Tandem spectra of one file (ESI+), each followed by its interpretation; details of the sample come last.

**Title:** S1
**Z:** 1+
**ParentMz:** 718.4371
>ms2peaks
mz 91.0548 abund 2 | mz 121.0650 abund 4 <C8H9O+> | mz 137.0598 abund 3 | mz 165.0548 abund 16 <C9H9O3+> | mz 183.0655 abund 12 <C9H11O4+> | mz 263.2370 abund 11 <C18H31O+> | mz 383.2959 abund 4 <C26H39O2+> | mz 401.3054 abund 100 <C26H41O3+> |
mz 461.3266 abund 55 <C28H45O5+> | mz 538.5079 abund 3
C36H64NO13+; most likely C36H60O13 as [M+NH4]+. No structure assigned. This ion alone may not settle the call. Estimated probability 0.78. Retention 7.9 min.

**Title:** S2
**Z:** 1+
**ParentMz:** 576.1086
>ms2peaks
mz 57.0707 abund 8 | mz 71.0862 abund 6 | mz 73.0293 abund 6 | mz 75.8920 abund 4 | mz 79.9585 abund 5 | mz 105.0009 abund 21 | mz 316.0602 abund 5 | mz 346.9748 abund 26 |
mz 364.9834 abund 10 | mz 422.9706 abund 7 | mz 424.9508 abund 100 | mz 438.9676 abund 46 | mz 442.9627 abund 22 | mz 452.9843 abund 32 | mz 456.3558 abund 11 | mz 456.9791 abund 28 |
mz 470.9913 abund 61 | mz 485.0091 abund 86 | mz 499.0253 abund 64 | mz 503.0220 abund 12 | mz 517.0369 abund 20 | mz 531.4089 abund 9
Mass differences fit C3H9N to 517.0369. Fragments with one fitting formula: 73.0293 C3H5O2+, 71.0862 C5H11+, 57.0707 C4H9+. Formula: undetermined. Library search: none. Retention 7.9 min.

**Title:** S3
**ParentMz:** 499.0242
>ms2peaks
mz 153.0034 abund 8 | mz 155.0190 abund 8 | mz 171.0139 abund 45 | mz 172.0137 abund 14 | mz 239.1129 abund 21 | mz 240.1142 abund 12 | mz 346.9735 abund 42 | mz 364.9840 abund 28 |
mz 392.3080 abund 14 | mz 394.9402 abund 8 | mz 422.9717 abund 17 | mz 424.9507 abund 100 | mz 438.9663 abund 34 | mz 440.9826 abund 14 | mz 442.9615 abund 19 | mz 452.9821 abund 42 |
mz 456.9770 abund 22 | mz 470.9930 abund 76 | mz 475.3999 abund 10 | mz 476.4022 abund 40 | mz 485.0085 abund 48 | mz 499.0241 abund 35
Mass differences fit C2H4 to 470.9930, C3H6 to 456.9770, C2H6O to 452.9821, C4H8 to 442.9615. Candidate ion formulas, none certain: C12H21O17P2+ 0.18. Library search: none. Retention 7.9 min.

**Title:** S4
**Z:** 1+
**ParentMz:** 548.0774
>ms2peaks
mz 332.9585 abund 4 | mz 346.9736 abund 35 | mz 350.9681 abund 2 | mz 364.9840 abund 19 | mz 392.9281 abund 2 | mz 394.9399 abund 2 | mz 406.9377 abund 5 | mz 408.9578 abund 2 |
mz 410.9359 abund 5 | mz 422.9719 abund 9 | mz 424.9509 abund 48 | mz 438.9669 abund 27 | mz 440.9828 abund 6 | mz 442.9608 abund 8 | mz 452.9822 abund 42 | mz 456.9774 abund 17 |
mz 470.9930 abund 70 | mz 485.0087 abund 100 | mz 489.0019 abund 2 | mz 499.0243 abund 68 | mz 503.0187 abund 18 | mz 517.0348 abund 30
Mass differences fit CH5N to 517.0348, C2H7N to 503.0187. Formula: undetermined. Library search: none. Retention 7.9 min.

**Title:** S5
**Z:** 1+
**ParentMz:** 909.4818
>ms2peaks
mz 289.2525 abund 2 | mz 527.3732 abund 3 | mz 549.3552 abund 3 <C33H50NaO5+> | mz 609.3754 abund 9 <C35H54NaO7+> | mz 669.3978 abund 23 <C37H58NaO9+> | mz 729.4175 abund 34 <C39H62NaO11+> | mz 789.4396 abund 46 | mz 849.4605 abund 61 <C43H70NaO15+ (loss of C2H4O2)> |
mz 909.4816 abund 100 <C45H74NaO17+ (precursor)>
C45H74NaO17+; most likely C45H74O17 as [M+Na]+. No structure assigned. Estimated probability 0.80. Retention 7.7 min.

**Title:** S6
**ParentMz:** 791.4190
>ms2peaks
mz 161.1325 abund 2 <C12H17+> | mz 175.1482 abund 1 | mz 241.1950 abund 2 <C18H25+> | mz 242.1987 abund 1 | mz 259.2059 abund 2 <C18H27O+> | mz 260.2081 abund 1 | mz 333.2423 abund 3 <C21H33O3+> | mz 334.2458 abund 3 |
mz 335.2583 abund 7 <C21H35O3+> | mz 336.2616 abund 7 | mz 489.3351 abund 2 <C31H46NaO3+> | mz 507.3446 abund 2 <C31H48NaO4+> | mz 551.3349 abund 6 <C32H48NaO6+> | mz 567.3652 abund 2 <C33H52NaO6+> | mz 594.4579 abund 2 | mz 611.3559 abund 16 <C34H52NaO8+> |
mz 612.4701 abund 2 | mz 627.3861 abund 2 <C35H56NaO8+> | mz 671.3767 abund 30 | mz 681.9233 abund 2 | mz 731.3976 abund 45 <C38H60NaO12+ (loss of C2H4O2)> | mz 791.4180 abund 100 <C40H64NaO14+ (precursor)>
C40H64NaO14+; most likely C40H64O14 as [M+Na]+. No structure assigned. Estimated probability 0.83. Retention 7.7 min.

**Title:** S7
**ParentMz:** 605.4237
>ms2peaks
mz 131.1068 abund 2 | mz 177.0884 abund 100 | mz 193.1198 abund 30 | mz 207.0990 abund 65 | mz 223.1303 abund 80 | mz 251.1246 abund 3 | mz 253.1407 abund 65 | mz 265.1781 abund 4 |
mz 269.1721 abund 8 <C13H26NaO4+> | mz 275.1996 abund 2 | mz 283.1510 abund 8 | mz 295.1879 abund 23 | mz 297.1675 abund 2 | mz 299.1827 abund 8 <C14H28NaO5+> | mz 325.1982 abund 18 | mz 341.2303 abund 4 |
mz 369.2246 abund 5 | mz 371.2404 abund 19 <C18H36NaO6+> | mz 411.2734 abund 3 | mz 545.2558 abund 4 | mz 545.3473 abund 2 | mz 590.9264 abund 4
[M+Na]+ of C30H62O10; a weak lead is Polidocanol, CCCCCCCCCCCCOCCOCCOCCOCCOCCOCCOCCOCCOCCO or something close to it. This ion alone may not settle the call. Estimated probability 0.59. Retention 7.7 min.

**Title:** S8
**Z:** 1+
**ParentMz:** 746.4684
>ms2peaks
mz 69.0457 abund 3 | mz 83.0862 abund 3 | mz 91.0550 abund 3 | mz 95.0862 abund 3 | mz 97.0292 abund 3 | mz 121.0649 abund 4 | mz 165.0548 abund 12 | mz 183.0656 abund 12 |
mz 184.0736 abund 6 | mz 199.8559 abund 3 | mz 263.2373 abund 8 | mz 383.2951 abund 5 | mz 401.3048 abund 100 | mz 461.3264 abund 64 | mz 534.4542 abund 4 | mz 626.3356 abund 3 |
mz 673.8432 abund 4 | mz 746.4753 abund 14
Candidate ion formulas, none certain: C38H68NO13+ 0.51. Under C38H68NO13+: peaks explained: 461.3264 C28H45O5+, 401.3048 C26H41O3+, 383.2951 C26H39O2+, 263.2373 C18H31O+, 183.0656 C9H11O4+, 165.0548 C9H9O3+, 121.0649 C8H9O+. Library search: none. Retention 7.9 min.

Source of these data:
Organism or sample type: Betula populifolia
Mass spectrometer: Orbitrap Fusion
Study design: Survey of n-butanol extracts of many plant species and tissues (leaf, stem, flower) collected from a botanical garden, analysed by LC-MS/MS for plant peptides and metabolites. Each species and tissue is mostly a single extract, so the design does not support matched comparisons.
This injection: setting: botanical garden, adult live plants; material: stem
Project: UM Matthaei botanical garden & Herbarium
Tags: Plant peptides
